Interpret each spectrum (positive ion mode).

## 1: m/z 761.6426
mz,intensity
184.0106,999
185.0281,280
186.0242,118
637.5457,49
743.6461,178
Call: Tentative composition C43H88N2O6P+. The selected precursor is its M+2 isotope peak. It comes off at 1332 s.

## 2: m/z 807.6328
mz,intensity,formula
146.9819,106,C2H5NaO4P+
624.5695,999,
748.5626,417,C42H80NNaO6P+ (C3H9N lost)
807.6360,41,C45H89N2NaO6P+ precursor
Call: A weak lead: SM 40:2;O2, C45H89N2O6P, [M+Na]+. It comes off at 1334 s.

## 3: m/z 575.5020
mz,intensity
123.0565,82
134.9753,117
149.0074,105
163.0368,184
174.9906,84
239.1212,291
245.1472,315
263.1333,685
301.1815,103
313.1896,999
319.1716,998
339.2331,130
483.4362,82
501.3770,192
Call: The ion is C37H67O4+. This scan alone may not settle the call. Some main peaks are unassigned, so the spectrum may be mixed. It comes off at 1338 s.

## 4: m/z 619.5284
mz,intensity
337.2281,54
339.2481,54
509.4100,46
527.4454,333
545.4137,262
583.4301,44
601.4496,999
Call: The ion is C39H71O5+. This scan alone may not settle the call. Some main peaks are unassigned, so the spectrum may be mixed. It comes off at 1346 s.

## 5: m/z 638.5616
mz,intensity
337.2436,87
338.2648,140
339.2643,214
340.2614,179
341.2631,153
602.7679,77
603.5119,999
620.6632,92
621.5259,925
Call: Tentative composition C39H74NO5+. The selected precursor is its M+2 isotope peak. It comes off at 1347 s.

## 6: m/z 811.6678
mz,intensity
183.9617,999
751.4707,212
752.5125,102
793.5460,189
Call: Tentative composition C47H92N2O6P+. This scan alone may not settle the call. Some main peaks are unassigned, so the spectrum may be mixed. It comes off at 1351 s.

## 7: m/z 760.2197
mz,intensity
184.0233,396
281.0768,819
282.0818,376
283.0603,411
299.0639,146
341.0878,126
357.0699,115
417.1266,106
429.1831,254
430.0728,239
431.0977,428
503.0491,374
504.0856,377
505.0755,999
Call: Likely siloxane background ion. This scan alone may not settle the call. It comes off at 1358 s.

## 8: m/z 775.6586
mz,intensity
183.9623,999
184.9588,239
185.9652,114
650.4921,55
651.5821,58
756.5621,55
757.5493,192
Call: Tentative composition C44H90N2O6P+. The selected precursor is its M+2 isotope peak. It comes off at 1360 s.

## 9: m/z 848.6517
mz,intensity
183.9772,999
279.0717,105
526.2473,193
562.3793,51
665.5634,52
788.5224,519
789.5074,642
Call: Tentative composition C50H91NO7P+. This scan alone may not settle the call. Some main peaks are unassigned, so the spectrum may be mixed. It comes off at 1363 s.

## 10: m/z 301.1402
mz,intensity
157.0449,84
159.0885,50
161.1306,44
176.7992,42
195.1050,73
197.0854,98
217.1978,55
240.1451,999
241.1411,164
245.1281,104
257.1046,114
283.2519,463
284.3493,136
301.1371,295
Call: Tentative composition C16H22NaO4+. This scan alone may not settle the call. It comes off at 1371 s.

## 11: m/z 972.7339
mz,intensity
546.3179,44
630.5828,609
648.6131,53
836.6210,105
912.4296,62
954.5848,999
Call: Tentative composition C54H102NO13+. This scan alone may not settle the call. It comes off at 1380 s.

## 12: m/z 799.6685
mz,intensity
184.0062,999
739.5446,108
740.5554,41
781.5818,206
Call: Likely the lipid SM 41:2;O2 (C46H91N2O6P, [M+H]+). This scan alone may not settle the call. It comes off at 1382 s.

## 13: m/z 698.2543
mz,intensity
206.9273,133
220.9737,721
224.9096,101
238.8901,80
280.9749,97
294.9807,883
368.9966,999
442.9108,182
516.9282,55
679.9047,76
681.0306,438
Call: Likely siloxane background ion. This scan alone may not settle the call. It comes off at 1383 s.

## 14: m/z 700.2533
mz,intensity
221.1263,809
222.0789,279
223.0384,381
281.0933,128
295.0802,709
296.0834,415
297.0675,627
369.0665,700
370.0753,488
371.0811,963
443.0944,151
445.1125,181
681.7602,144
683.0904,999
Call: Likely siloxane background ion. This scan alone may not settle the call. It comes off at 1383 s.

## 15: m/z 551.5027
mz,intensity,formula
123.0237,107,
125.0529,49,
137.0449,86,
151.0770,74,
165.0595,55,
211.1364,50,
221.1766,117,
239.1786,999,C18H23+
267.2265,45,
495.2165,166,
Call: The ion is C35H67O4+. This scan alone may not settle the call. It comes off at 1388 s.

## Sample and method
Mass spectrometer: LTQ Velos ETD
Method: LC-MS/MS lipidomics positive mode
Run type: pooled QC
Dataset: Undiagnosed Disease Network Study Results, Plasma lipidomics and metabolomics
